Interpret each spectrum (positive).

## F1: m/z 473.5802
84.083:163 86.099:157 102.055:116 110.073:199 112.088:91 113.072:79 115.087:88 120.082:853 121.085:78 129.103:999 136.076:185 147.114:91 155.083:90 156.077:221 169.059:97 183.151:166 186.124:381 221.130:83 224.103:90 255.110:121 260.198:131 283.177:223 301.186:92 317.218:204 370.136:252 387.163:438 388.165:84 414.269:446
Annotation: By mass alone: 115.087 C5H11N2O+, 102.055 C4H8NO2+, 84.083 C5H10N+. Observed at 3.3 min.

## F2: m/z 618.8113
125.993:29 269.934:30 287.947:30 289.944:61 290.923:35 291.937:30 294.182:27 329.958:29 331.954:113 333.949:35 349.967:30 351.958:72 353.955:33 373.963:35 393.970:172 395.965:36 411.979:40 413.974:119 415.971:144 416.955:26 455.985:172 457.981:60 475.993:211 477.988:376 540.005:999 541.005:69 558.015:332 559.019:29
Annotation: Likely inorganic or metal-containing ion. Confidence 0.80. Observed at 3.4 min.

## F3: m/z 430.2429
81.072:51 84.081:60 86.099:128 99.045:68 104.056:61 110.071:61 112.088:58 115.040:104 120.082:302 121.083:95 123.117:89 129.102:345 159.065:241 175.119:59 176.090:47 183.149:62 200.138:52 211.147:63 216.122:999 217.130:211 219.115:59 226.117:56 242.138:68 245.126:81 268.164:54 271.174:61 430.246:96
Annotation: [M+H]+ of C21H35NO8, probably COC(=O)CCC(=O)OCCN1C(C)(C)CC(OC(=O)CCC(=O)OC)CC1(C)C. A better scan would help confirm this. Confidence 0.73. Observed at 3.4 min.
Peak formulas, by exact mass: m/z 81.072 C6H9+; m/z 84.081 C5H10N+ tetrahydropyridinium (piperidine type); m/z 86.099 C5H12N+; m/z 99.045 C5H7O2+; m/z 115.040 C5H7O3+ (*C(=O)CCC(=O)OC); m/z 120.082 C8H10N+; m/z 123.117 C9H15+; m/z 159.065 C7H11O4+ (*CCOC(=O)CCC(=O)OC); m/z 211.147 C16H19+; m/z 216.122 C10H18NO4+; m/z 242.138 C12H20NO4+ (C9H16O4 lost); m/z 430.246 C21H36NO8+ precursor
Chance of each structure for C21H35NO8 [M+H]+: 0.73 COC(=O)CCC(=O)OCCN1C(C)(C)CC(OC(=O)CCC(=O)OC)CC1(C)C; 0.27 not listed

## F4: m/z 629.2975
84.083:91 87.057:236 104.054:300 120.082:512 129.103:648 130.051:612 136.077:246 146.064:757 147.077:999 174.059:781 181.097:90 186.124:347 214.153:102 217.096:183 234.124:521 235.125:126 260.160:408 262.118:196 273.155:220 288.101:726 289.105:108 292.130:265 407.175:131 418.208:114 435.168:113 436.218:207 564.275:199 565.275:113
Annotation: By mass alone: 87.057 C3H7N2O+. Observed at 3.6 min.

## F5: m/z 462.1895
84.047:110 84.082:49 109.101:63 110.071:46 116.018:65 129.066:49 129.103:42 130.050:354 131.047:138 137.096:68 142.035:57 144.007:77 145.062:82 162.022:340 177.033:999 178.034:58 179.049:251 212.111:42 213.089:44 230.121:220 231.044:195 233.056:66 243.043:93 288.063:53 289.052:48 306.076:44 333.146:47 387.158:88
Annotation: C19H32N3O8S+; most likely C19H31N3O8S as [M+H]+. No structure assigned. Confidence 0.84. Observed at 3.6 min.
Peak formulas, by exact mass: m/z 84.082 C5H10N+; m/z 109.101 C8H13+; m/z 110.071 C5H8N3+; m/z 116.018 C4H6NOS+; m/z 129.066 C5H9N2O2+; m/z 129.103 C6H13N2O+; m/z 130.050 C5H8NO3+; m/z 131.047 C4H7N2O3+; m/z 137.096 C9H13O+; m/z 142.035 C2H8NO6+; m/z 145.062 C5H9N2O3+; m/z 162.022 C5H8NO3S+; m/z 212.111 C11H18NOS+; m/z 213.089 C9H13N2O4+; m/z 233.056 C11H9N2O4+; m/z 289.052 C10H13N2O6S+ (C9H19NO2 lost); m/z 306.076 C10H16N3O6S+ (C9H16O2 lost); m/z 387.158 C17H27N2O6S+ (C2H5NO2 lost)

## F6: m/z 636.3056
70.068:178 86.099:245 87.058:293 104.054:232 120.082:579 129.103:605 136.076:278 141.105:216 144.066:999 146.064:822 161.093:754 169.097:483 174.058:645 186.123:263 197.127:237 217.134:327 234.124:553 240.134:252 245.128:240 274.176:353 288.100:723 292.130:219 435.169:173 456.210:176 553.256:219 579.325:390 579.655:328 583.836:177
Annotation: By mass alone: 141.105 C7H13N2O+, 86.099 C5H12N+. Observed at 3.7 min.

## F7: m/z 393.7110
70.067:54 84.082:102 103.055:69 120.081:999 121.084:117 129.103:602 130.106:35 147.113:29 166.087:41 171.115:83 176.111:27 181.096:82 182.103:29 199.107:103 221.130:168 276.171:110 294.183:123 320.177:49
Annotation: By mass alone: 84.082 C5H10N+, 70.067 C4H8N+. Observed at 3.8 min.

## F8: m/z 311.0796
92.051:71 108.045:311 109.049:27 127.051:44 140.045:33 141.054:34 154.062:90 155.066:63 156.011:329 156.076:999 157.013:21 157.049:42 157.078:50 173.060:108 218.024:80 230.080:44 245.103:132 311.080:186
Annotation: [M+H]+ of C12H14N4O4S, probably Sulfadimethoxine, COc1cc(NS(=O)(=O)c2ccc(N)cc2)nc(OC)n1. A better scan would help confirm this. Confidence 0.72. Observed at 3.9 min.
Peak formulas, by exact mass: m/z 92.051 C6H6N+ (*c1ccc(N)cc1); m/z 108.045 C6H6NO+; m/z 127.051 C5H7N2O2+ (C7H8N2O2S lost); m/z 154.062 C6H8N3O2+ (*Nc1cc(OC)nc(OC)n1); m/z 155.066 C7H11N2S+ (C5H4N2O4 lost); m/z 156.011 C6H6NO2S+ (*S(=O)(=O)c1ccc(N)cc1); m/z 156.076 C6H10N3O2+ (*Nc1cc(OC)nc(OC)n1); m/z 218.024 C6H8N3O4S+ (*S(=O)(=O)Nc1cc(OC)nc(OC)n1); m/z 245.103 C12H13N4O2+ (H2O2S lost); m/z 311.080 C12H15N4O4S+ precursor
Chance of each structure for C12H14N4O4S [M+H]+: 0.72 Sulfadimethoxine, COc1cc(NS(=O)(=O)c2ccc(N)cc2)nc(OC)n1; 0.07 Sulfadoxine, COc1ncnc(NS(=O)(=O)c2ccc(N)cc2)c1OC; 0.05 sulphamoprine, COc1cc(OC)nc(NS(=O)(=O)c2ccc(N)cc2)n1; 0.16 not listed

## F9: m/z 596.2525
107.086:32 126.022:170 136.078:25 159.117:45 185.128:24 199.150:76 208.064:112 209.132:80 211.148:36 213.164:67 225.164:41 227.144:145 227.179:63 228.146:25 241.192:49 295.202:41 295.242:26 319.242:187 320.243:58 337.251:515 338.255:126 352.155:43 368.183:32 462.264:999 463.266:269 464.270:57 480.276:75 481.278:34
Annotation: [M+H]+ of C26H45NO10S2; a weak lead is 3-Sulfocholyltaurine, CC(CCC(=O)NCCS(=O)(=O)O)C1CCC2C3C(O)CC4CC(OS(=O)(=O)O)CCC4(C)C3CC(O)C12C or something close to it. Confidence 0.53. Observed at 3.9 min.
Peak formulas, by exact mass: m/z 126.022 C2H8NO3S+; m/z 159.117 C12H15+; m/z 199.150 C15H19+; m/z 209.132 C16H17+; m/z 213.164 C16H21+; m/z 225.164 C17H21+; m/z 227.144 C16H19O+; m/z 227.179 C17H23+; m/z 319.242 C24H31+; m/z 337.251 C24H33O+
Chance of each structure for C26H45NO10S2 [M+H]+: 0.40 3-Sulfocholyltaurine, CC(CCC(=O)NCCS(=O)(=O)O)C1CCC2C3C(O)CC4CC(OS(=O)(=O)O)CCC4(C)C3CC(O)C12C; 0.13 CC(CCC(=O)NCCS(=O)(=O)O)C1CCC2C3C(OS(=O)(=O)O)CC4CC(O)CCC4(C)C3CC(O)C12C; 0.06 CC(CCC(=O)NCCS(=O)(=O)O)C1CCC2C3C(OS(=O)(=O)O)C(O)C4CC(O)CCC4(C)C3CCC12C; 0.41 not listed

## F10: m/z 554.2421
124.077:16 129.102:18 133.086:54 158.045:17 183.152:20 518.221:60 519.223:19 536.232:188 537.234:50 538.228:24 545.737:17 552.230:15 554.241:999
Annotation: Losses from the precursor: H2O to 536.232, 2 H2O to 518.221. Observed at 4.0 min.

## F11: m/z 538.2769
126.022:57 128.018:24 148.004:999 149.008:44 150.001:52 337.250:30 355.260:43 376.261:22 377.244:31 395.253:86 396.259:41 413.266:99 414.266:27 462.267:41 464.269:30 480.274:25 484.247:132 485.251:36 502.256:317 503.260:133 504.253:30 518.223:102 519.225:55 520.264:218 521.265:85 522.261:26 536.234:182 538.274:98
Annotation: C26H45NNaO7S+; most likely C26H45NO7S as [M+Na]+. No structure assigned. A better scan would help confirm this. Confidence 0.91. Observed at 4.0 min.
Peak formulas, by exact mass: m/z 126.022 C2H8NO3S+; m/z 355.260 C22H36NaO2+ (C4H9NO5S lost); m/z 413.266 C24H38NaO4+ (C2H7NO3S lost)
Chance of each structure for C26H45NO7S [M+Na]+: 0.30 taurohyocholic acid, CC(CCC(=O)NCCS(=O)(=O)O)C1CCC2C3C(O)C(O)C4CC(O)CCC4(C)C3CCC12C; 0.03 CC(CCC(=O)NCCS(=O)(=O)O)C1CCC2C3C(O)CC4CC(O)CCC4(C)C3C(O)CC12C; 0.03 CC(CCC(=O)NCCS(=O)(=O)O)C1CCC2C3CC(O)C4CC(O)CCC4(C)C3CC(O)C12C; 0.64 not listed

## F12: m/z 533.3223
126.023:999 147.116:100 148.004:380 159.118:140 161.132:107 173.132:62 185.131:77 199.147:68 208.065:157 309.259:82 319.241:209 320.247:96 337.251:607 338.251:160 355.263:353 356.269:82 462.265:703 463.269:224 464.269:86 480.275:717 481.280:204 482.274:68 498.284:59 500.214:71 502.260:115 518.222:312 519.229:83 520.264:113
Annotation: [M+NH4]+ of C26H45NO7S; a weak lead is taurohyocholic acid, CC(CCC(=O)NCCS(=O)(=O)O)C1CCC2C3C(O)C(O)C4CC(O)CCC4(C)C3CCC12C or something close to it. A better scan would help confirm this. Confidence 0.68. Observed at 4.0 min.
Peak formulas, by exact mass: m/z 126.023 C2H8NO3S+; m/z 159.118 C12H15+; m/z 161.132 C12H17+; m/z 173.132 C13H17+; m/z 185.131 C9H17N2O2+; m/z 208.065 C7H14NO4S+; m/z 462.265 C26H40NO4S+ (H9NO3 lost); m/z 480.275 C26H42NO5S+ (2 H2O + NH3 lost)
Chance of each structure for C26H45NO7S [M+NH4]+: 0.27 taurohyocholic acid, CC(CCC(=O)NCCS(=O)(=O)O)C1CCC2C3C(O)C(O)C4CC(O)CCC4(C)C3CCC12C; 0.06 CC(CCC(=O)NCCS(=O)(=O)O)C1CCC2C3CC(O)C4CC(O)CCC4(C)C3CC(O)C12C; 0.05 CC(CCC(=O)NCCS(=O)(=O)O)C1CCC2C3(O)CCC4CC(O)CCC4(C)C3CC(O)C12C; 0.04 CC(CCC(=O)NCCS(=O)(=O)O)C1CCC2C3C(O)CC4CC(O)CCC4(C)C3(O)CCC12C; 0.58 not listed

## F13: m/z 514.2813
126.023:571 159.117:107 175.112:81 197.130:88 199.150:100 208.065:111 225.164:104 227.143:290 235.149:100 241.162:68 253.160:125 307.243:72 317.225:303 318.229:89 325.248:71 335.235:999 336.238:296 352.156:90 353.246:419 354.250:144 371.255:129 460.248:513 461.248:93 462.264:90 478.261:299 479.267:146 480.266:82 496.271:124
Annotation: Tentatively 7-oxo-taurodeoxycholate, CC(CCC(=O)NCCS(=O)(=O)O)C1CCC2C3C(=O)CC4CC(O)CCC4(C)C3CC(O)C12C (C26H43NO7S, [M+H]+). Confidence 0.70. Observed at 4.1 min.
Peak formulas, by exact mass: m/z 126.023 C2H8NO3S+; m/z 159.117 C12H15+; m/z 175.112 C12H15O+; m/z 199.150 C15H19+; m/z 208.065 C7H14NO4S+; m/z 225.164 C17H21+; m/z 227.143 C16H19O+; m/z 235.149 C18H19+; m/z 253.160 C18H21O+; m/z 307.243 C23H31+; m/z 317.225 C24H29+ (C2H15NO7S lost); m/z 335.235 C24H31O+ (C2H13NO6S lost); m/z 353.246 C24H33O2+ (C2H11NO5S lost); m/z 478.261 C26H40NO5S+ (2 H2O lost); m/z 496.271 C26H42NO6S+ (H2O lost)
Chance of each structure for C26H43NO7S [M+H]+: 0.70 7-oxo-taurodeoxycholate, CC(CCC(=O)NCCS(=O)(=O)O)C1CCC2C3C(=O)CC4CC(O)CCC4(C)C3CC(O)C12C; 0.30 not listed

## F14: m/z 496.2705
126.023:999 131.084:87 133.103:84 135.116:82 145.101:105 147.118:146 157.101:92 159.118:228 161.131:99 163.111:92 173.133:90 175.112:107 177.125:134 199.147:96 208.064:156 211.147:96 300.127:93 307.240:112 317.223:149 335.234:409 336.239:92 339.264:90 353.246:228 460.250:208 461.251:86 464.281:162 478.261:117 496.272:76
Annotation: C26H42NO6S+; most likely C26H41NO6S as [M+H]+. No structure assigned. Confidence 0.80. Observed at 4.2 min.
Peak formulas, by exact mass: m/z 126.023 C2H8NO3S+; m/z 131.084 C10H11+; m/z 133.103 C10H13+; m/z 135.116 C10H15+; m/z 145.101 C11H13+; m/z 147.118 C11H15+; m/z 157.101 C12H13+; m/z 159.118 C12H15+; m/z 173.133 C13H17+; m/z 175.112 C12H15O+; m/z 199.147 C15H19+; m/z 211.147 C16H19+; m/z 300.127 C14H22NO4S+ (C12H20O2 lost); m/z 353.246 C24H33O2+ (C2H9NO4S lost); m/z 460.250 C26H38NO4S+ (2 H2O lost); m/z 478.261 C26H40NO5S+ (H2O lost); m/z 496.272 C26H42NO6S+ precursor

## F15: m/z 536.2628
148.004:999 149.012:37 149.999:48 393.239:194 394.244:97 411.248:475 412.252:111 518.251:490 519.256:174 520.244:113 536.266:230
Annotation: [M+Na]+ of C26H43NO7S; a weak lead is CC(CCC(=O)NCCS(=O)(=O)O)C1CCC2C3C(O)CC4CC(O)CCC4(C)C3CC(=O)C12C or something close to it. Likely class: Steroids and steroid derivatives. Confidence 0.64. Observed at 4.2 min.
Peak formulas, by exact mass: m/z 149.999 C5H5NNaOS+; m/z 536.266 C26H43NNaO7S+ precursor

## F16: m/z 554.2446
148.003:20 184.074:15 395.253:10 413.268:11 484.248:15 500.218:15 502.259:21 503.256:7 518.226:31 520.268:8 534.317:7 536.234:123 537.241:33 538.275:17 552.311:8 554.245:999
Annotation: Losses from the precursor: H2O to 536.234, 2 H2O to 518.226, 3 H2O to 500.218. Observed at 4.4 min.

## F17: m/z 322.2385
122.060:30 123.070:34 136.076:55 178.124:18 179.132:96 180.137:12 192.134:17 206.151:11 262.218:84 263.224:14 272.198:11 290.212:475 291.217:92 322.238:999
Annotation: [M+H]+ of C19H31NO3; a weak lead is methyl 12-(5-hydroxy-6-methyl-2-pyridinyl)dodecanoate, COC(=O)CCCCCCCCCCCc1ccc(O)c(C)n1 or something close to it. Confidence 0.51. Observed at 4.8 min.
Peak formulas, by exact mass: m/z 122.060 C7H8NO+; m/z 136.076 C8H10NO+ (C11H22O2 lost); m/z 262.218 C17H28NO+ (C2H4O2 lost); m/z 290.212 C18H28NO2+ (CH4O lost); m/z 322.238 C19H32NO3+ precursor
Chance of each structure for C19H31NO3 [M+H]+: 0.27 methyl 12-(5-hydroxy-6-methyl-2-pyridinyl)dodecanoate, COC(=O)CCCCCCCCCCCc1ccc(O)c(C)n1; 0.73 not listed

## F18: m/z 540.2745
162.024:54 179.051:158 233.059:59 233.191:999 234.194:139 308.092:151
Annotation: Best ion formula, uncertain: C26H42N3O7S+. Likely class: Carboxylic acids and derivatives. Confidence 0.78. Observed at 4.8 min.
Peak formulas, by exact mass: m/z 162.024 C5H8NO3S+; m/z 233.191 C16H25O+

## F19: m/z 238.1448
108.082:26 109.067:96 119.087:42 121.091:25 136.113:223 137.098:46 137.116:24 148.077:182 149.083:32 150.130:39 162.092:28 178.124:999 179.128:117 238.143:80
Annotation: C13H20NO3+; most likely C13H19NO3 as [M+H]+. No structure assigned. Confidence 0.85. Observed at 4.9 min.
Peak formulas, by exact mass: m/z 109.067 C7H9O+ (C6H11NO2 lost); m/z 119.087 C9H11+ (C4H9NO3 lost); m/z 136.113 C9H14N+ (C4H6O3 lost); m/z 137.098 C9H13O+ (C4H7NO2 lost); m/z 148.077 C9H10NO+ (C4H10O2 lost); m/z 178.124 C11H16NO+ (C2H4O2 lost); m/z 238.143 C13H20NO3+ precursor

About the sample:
Source: Mus musculus
Acquired on: impact
Method: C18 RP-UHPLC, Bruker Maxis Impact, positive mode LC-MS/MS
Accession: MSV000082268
